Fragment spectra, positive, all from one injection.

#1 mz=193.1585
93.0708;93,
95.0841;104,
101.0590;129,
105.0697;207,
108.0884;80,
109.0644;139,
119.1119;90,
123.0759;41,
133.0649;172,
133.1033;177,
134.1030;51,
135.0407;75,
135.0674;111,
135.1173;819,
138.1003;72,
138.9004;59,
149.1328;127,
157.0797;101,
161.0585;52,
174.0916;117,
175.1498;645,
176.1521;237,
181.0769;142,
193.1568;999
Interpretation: C13H21O+; most likely C13H20O as [M+H]+. No structure assigned. It comes off at 4.0 min.

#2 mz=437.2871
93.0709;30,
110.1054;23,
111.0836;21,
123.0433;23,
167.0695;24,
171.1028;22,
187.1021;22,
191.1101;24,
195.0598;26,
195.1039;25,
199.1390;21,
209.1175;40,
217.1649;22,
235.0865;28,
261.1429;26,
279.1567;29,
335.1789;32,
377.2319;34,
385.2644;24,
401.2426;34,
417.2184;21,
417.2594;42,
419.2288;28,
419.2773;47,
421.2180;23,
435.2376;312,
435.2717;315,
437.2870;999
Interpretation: Precursor loses H2O to 419.2773. Small ions: 93.0709 C7H9+. Formula: undetermined. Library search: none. It comes off at 4.0 min.

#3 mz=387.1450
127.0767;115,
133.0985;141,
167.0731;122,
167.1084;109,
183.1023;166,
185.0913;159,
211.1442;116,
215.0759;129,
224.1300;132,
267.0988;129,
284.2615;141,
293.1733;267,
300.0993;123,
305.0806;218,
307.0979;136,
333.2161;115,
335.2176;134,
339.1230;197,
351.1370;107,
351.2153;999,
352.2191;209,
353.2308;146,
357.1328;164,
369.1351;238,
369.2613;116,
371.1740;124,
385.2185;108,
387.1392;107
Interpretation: Best ion formula, uncertain: C21H23O7+. This scan alone may not settle the call. Some main peaks are unassigned, so the spectrum may be mixed. It comes off at 4.1 min.

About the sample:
Organism listed for the study: Homo sapiens
MS platform: maXis
Preparation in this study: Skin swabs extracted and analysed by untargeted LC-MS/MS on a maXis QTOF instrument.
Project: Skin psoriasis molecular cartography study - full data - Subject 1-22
